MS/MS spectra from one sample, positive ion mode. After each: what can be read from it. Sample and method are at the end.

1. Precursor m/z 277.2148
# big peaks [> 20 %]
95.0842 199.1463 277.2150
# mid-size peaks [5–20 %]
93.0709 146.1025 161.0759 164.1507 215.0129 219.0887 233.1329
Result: Tentative composition C18H29O2+. Retention 4.6 min.

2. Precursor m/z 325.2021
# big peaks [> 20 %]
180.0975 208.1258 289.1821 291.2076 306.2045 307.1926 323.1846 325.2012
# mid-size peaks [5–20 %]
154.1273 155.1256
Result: Losses from the precursor: H2O to 307.1926, 2 H2O to 289.1821. Retention 4.6 min.

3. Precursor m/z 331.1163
# big peaks [> 20 %]
149.0603 [C9H9O2+] 165.0540 [C9H9O3+]
# mid-size peaks [5–20 %]
95.0899 105.0311 121.0301 [C7H5O2+] 163.1113 [C11H15O+] 166.0581 293.2165 295.2033 295.2294
Result: Likely formula C18H18O6 ([M+H]+, ion C18H19O6+). Likely class: Benzene and substituted derivatives. This scan alone may not settle the call. Retention 4.6 min.
Possible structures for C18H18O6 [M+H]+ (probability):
  O=C(OCCOCCOC(=O)c1ccc(O)cc1)c1ccccc1 (in silico): 0.07
  O=C(OCCOCCOC(=O)c1ccccc1O)c1ccccc1 (in silico): 0.04
  something else: 0.89

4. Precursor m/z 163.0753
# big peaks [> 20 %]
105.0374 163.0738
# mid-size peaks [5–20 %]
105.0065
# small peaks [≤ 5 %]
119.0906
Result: Ion formula C10H11O2+; adduct and structure open. This scan alone may not settle the call. Retention 4.6 min.

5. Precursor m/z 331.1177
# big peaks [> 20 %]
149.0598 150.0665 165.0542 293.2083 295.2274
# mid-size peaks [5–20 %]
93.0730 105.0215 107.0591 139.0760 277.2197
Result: Ion formula C18H19O6+; adduct and structure open. This scan alone may not settle the call. Some main peaks are unassigned, so the spectrum may be mixed. Retention 4.6 min.

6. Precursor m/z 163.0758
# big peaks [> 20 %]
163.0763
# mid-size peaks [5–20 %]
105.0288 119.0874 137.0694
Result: Ion formula C10H11O2+; adduct and structure open. This scan alone may not settle the call. Retention 4.7 min.

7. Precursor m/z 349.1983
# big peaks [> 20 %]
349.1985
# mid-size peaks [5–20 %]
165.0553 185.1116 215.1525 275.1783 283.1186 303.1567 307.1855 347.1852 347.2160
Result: Tentative composition C18H30NaO5+. Another ion of the same compound would help confirm this. Retention 4.7 min.

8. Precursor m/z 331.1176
# big peaks [> 20 %]
149.0614 [C9H9O2+] 165.0543 [C9H9O3+] 329.1790
# mid-size peaks [5–20 %]
121.0288 [C7H5O2+] 166.0516 173.1127 189.1137 279.2352 295.2303 313.2376
Result: Likely formula C18H18O6 ([M+H]+, ion C18H19O6+). Likely class: Benzene and substituted derivatives. This scan alone may not settle the call. Retention 4.7 min.
Possible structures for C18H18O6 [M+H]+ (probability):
  O=C(OCCOCCOC(=O)c1ccc(O)cc1)c1ccccc1 (in silico): 0.07
  O=C(OCCOCCOC(=O)c1ccccc1O)c1ccccc1 (in silico): 0.04
  something else: 0.89

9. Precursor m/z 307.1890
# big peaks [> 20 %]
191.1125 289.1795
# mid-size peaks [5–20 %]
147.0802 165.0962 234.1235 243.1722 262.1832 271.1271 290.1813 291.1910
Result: Formula candidates: C18H27O4+, score 0.91. The first would be C18H26O4 as [M+H]+. If C18H27O4+: fragments: 289.1795 C18H25O3+, 243.1722 C17H23O+, 147.0802 C10H11O+. Losses from the precursor: H2O to 289.1795, CH2O2 + H2O to 243.1722. Retention 4.7 min.

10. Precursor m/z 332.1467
# big peaks [> 20 %]
149.0605 [C9H9O2+] 165.0562 [C9H9O3+]
# mid-size peaks [5–20 %]
121.0253 150.0611 166.0596 167.0620 189.1118 [C9H17O4+] 295.2305 313.1981 330.2713
Result: Ion formula C18H22NO5+; adduct and structure open. This scan alone may not settle the call. Retention 4.7 min.

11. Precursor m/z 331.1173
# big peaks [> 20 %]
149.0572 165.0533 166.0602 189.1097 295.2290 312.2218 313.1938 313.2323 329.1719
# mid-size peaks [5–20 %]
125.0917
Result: Tentative composition C18H19O6+. This scan alone may not settle the call. Some main peaks are unassigned, so the spectrum may be mixed. Retention 4.7 min.

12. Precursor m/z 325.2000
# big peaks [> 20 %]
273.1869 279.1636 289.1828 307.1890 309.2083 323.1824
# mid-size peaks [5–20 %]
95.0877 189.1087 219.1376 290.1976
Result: Losses from the precursor: H2O to 307.1890. Retention 4.7 min.

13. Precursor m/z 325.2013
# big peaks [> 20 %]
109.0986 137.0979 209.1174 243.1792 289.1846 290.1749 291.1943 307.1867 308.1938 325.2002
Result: Tentative composition C18H29O5+. Another ion of the same compound would help confirm this. Retention 4.7 min.

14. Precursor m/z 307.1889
# big peaks [> 20 %]
289.1790 [C18H25O3+] 290.1864 307.1893 [precursor]
# mid-size peaks [5–20 %]
111.0823 163.0732 165.0919 [C10H13O2+] 205.1178 223.1325 [C13H19O3+] 271.1718 [C18H23O2+] 291.1950
Result: Likely formula C18H26O4 ([M+H]+, ion C18H27O4+). Retention 4.7 min.

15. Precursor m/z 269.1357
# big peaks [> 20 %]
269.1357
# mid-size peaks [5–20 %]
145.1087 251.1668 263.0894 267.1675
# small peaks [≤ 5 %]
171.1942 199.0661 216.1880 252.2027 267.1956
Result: Ion formula C12H22NaO5+; adduct and structure open. Another ion of the same compound would help confirm this. Retention 4.8 min.

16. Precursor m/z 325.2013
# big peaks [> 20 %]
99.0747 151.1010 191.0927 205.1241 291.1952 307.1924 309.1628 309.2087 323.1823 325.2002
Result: Tentative composition C18H29O5+. Another ion of the same compound would help confirm this. Retention 4.8 min.

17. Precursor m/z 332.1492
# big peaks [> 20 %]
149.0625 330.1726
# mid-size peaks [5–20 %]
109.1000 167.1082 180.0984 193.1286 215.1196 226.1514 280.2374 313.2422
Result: Ion formula C18H22NO5+; adduct and structure open. This scan alone may not settle the call. Some main peaks are unassigned, so the spectrum may be mixed. Retention 4.8 min.

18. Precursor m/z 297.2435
# big peaks [> 20 %]
279.2326 [C18H31O2+] 280.2344
# mid-size peaks [5–20 %]
125.0965 [C8H13O+] 137.1323 [C10H17+] 181.0858 187.1326 [C10H19O3+] 189.1206 261.1828 277.2171 279.1753
Result: Tentative composition C18H33O3+. Retention 4.8 min.

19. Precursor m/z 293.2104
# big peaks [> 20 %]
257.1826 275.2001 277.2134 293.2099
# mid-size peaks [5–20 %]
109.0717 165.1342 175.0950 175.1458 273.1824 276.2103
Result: Tentative composition C18H29O3+. Retention 4.8 min.

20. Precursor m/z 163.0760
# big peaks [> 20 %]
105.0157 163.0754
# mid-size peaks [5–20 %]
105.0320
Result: Ion formula C10H11O2+; adduct and structure open. This scan alone may not settle the call. Retention 4.8 min.

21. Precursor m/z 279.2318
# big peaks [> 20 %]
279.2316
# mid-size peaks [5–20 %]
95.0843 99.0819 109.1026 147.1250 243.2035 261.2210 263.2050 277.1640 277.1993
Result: Tentative composition C18H31O2+. Retention 4.8 min.

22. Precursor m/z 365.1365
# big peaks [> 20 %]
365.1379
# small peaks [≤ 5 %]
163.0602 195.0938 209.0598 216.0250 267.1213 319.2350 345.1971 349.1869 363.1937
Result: Tentative composition C20H22NaO5+. Another ion of the same compound would help confirm this. Retention 4.8 min.

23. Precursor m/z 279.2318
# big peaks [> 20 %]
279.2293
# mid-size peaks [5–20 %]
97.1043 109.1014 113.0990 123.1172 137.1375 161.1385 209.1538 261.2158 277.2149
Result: Tentative composition C18H31O2+. Retention 4.8 min.

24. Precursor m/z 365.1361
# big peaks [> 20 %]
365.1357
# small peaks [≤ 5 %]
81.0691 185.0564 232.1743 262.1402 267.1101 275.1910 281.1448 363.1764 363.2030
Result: Tentative composition C20H22NaO5+. Another ion of the same compound would help confirm this. Retention 4.8 min.

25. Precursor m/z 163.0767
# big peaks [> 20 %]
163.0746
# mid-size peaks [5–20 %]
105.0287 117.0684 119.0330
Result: Ion formula C10H11O2+; adduct and structure open. This scan alone may not settle the call. Retention 4.9 min.

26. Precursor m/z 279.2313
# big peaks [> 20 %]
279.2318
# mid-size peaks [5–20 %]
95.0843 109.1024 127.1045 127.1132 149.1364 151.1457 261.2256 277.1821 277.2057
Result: Tentative composition C18H31O2+. Retention 4.9 min.

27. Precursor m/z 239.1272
# big peaks [> 20 %]
105.0352 [C7H5O+] 117.0892 [C6H13O2+] 163.0752 [C10H11O2+] 164.0795
# mid-size peaks [5–20 %]
82.0302 83.0860 [C6H11+] 157.0757 181.0992 181.1302 184.0578
Result: Tentative composition C13H19O4+. Retention 4.9 min.
Possible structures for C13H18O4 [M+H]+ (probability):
  1-(2-hydroxypropoxy)propan-2-yl benzoate, CC(O)COCC(C)OC(=O)c1ccccc1: 0.46
  something else: 0.54

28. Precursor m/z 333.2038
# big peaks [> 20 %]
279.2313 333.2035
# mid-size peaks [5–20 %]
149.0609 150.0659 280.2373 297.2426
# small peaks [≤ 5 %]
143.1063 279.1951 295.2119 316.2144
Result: Tentative composition C20H29O4+. This scan alone may not settle the call. Retention 4.9 min.

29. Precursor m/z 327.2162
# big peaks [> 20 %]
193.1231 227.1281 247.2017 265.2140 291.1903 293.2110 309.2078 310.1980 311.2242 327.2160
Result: Tentative composition C18H31O5+. Retention 4.9 min.

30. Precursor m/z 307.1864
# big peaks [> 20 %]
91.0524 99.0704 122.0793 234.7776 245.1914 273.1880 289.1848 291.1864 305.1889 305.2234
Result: Tentative composition C18H27O4+. This scan alone may not settle the call. Some main peaks are unassigned, so the spectrum may be mixed. Retention 4.9 min.

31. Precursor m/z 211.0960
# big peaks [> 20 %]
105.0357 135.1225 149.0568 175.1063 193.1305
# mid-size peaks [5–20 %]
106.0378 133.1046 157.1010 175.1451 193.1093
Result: Ion formula C11H15O4+; adduct and structure open. This scan alone may not settle the call. Some main peaks are unassigned, so the spectrum may be mixed. Retention 4.9 min.

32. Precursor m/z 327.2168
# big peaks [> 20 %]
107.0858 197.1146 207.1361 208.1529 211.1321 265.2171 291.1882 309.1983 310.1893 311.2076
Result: Ion formula C18H31O5+; adduct and structure open. This scan alone may not settle the call. Some main peaks are unassigned, so the spectrum may be mixed. Retention 4.9 min.

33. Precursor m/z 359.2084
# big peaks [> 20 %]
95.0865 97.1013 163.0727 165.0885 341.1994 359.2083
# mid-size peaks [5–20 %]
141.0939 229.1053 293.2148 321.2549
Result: Losses from the precursor: H2O to 341.1994. Small ions: 97.1013 C7H13+, 95.0865 C7H11+. Retention 4.9 min.

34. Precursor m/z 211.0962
# big peaks [> 20 %]
149.0590 [C9H9O2+ from *CCOC(=O)c1ccccc1] 193.1263
# mid-size peaks [5–20 %]
105.0178 [C3H5O4+] 113.0191 127.0684 175.0775 175.0990 192.1111 193.1046 211.0934
Result: [M+H]+ of C11H14O4, probably 2-(2-Hydroxyethoxy)ethyl benzoate, O=C(OCCOCCO)c1ccccc1. This scan alone may not settle the call. Retention 4.9 min.
Possible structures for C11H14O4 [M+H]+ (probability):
  2-(2-Hydroxyethoxy)ethyl benzoate, O=C(OCCOCCO)c1ccccc1: 0.76
  something else: 0.24

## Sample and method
Source given for the study: environmental samples
Acquired on: maXis
Material: soil swab near human cadaver
Method: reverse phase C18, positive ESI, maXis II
Treatment: cadaver decomposition
Setting: semi-arid steppe facility
Project: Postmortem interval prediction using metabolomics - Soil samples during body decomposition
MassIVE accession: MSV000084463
